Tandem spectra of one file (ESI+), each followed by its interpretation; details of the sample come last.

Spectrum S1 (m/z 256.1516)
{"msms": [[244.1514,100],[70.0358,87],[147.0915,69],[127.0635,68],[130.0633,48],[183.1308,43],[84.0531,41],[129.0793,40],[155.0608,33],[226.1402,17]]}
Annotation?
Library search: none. No formula scored well. Losses from the precursor: CH2O to 226.1402. Low-mass fragments fit 147.0915 C9H11N2+. RT = 43 s

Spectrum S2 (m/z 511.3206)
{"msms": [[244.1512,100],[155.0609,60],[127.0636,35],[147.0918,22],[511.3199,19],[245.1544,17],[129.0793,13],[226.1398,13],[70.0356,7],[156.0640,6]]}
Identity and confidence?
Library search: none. No formula scored well. Low-mass fragments fit 155.0609 C10H7N2+, 147.0918 C9H11N2+. RT = 43 s

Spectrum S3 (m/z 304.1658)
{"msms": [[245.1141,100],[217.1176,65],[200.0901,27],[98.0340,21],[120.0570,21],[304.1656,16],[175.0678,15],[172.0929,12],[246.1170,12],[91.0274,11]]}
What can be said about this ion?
Likely magnesium adduct ion: MgC14H29O3Cl+. Confidence 0.91. RT = 46 s

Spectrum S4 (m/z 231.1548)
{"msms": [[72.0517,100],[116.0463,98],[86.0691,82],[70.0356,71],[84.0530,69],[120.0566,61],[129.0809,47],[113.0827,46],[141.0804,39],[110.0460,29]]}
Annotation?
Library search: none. No formula scored well. RT = 59 s

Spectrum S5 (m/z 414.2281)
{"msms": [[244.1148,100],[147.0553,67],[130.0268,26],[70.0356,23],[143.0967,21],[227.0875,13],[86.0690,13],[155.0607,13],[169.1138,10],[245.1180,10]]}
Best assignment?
Likely magnesium adduct ion: MgC18H36N3O4S+. Confidence 0.63. RT = 60 s

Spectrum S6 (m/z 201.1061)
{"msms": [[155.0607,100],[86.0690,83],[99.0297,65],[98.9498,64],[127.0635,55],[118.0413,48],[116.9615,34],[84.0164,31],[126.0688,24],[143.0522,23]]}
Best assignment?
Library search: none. No formula scored well. RT = 61 s

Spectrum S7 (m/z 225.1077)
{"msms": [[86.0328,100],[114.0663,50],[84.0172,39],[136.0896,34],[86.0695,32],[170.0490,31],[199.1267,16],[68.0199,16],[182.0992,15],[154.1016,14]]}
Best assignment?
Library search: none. No formula scored well. Low-mass fragments fit 114.0663 C4H8N3O+. RT = 75 s

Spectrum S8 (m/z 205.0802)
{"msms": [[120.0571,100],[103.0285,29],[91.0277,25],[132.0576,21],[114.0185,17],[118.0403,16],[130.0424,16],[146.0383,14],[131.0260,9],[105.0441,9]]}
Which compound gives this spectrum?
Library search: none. No formula scored well. Low-mass fragments fit 114.0185 C4H4NO3+. RT = 85 s

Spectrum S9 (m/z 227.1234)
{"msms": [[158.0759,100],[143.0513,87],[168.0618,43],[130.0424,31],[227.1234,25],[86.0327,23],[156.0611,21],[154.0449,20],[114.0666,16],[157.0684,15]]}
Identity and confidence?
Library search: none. No formula scored well. Low-mass fragments fit 114.0666 C4H8N3O+. RT = 88 s

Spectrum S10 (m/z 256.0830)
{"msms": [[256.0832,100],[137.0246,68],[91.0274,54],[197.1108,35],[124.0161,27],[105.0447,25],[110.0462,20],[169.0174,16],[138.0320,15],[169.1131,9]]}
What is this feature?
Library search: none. No formula scored well. Low-mass fragments fit 105.0447 C6H5N2+. RT = 105 s

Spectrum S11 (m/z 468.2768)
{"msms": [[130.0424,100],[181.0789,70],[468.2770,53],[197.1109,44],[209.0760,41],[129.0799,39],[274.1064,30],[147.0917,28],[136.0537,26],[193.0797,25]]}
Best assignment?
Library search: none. No formula scored well. Low-mass fragments fit 147.0917 C9H11N2+. RT = 108 s

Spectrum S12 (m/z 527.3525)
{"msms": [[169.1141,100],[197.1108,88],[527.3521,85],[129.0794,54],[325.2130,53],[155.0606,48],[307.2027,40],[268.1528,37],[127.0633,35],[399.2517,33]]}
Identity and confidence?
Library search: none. No formula scored well. Low-mass fragments fit 155.0606 C10H7N2+. RT = 111 s

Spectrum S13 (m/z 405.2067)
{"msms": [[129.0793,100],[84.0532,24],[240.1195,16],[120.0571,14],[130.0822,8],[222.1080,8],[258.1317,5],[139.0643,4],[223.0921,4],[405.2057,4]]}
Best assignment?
Likely magnesium adduct ion: MgC14H34N2O8Na+. Confidence 0.58. RT = 113 s

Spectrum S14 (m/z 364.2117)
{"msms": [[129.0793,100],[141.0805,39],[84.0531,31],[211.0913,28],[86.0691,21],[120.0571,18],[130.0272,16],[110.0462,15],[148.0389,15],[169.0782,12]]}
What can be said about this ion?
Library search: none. No formula scored well. Low-mass fragments fit 148.0389 C8H6NO2+. RT = 133 s

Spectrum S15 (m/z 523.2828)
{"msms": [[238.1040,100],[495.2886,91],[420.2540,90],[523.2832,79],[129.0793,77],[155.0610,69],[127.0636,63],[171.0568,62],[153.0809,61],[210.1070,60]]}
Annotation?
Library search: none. No formula scored well. RT = 135 s

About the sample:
Source: Staphylococcus sp.
Acquired on: impact HD
Preparation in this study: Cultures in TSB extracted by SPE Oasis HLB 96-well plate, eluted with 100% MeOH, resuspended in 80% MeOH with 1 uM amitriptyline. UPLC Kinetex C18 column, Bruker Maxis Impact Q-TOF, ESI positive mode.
This injection: medium: TSB; material: culture extract of skin isolate; extract: SPE HLB, 100% MeOH elution; setting: human skin isolate
Project: Human Skin Microbiome Isolates
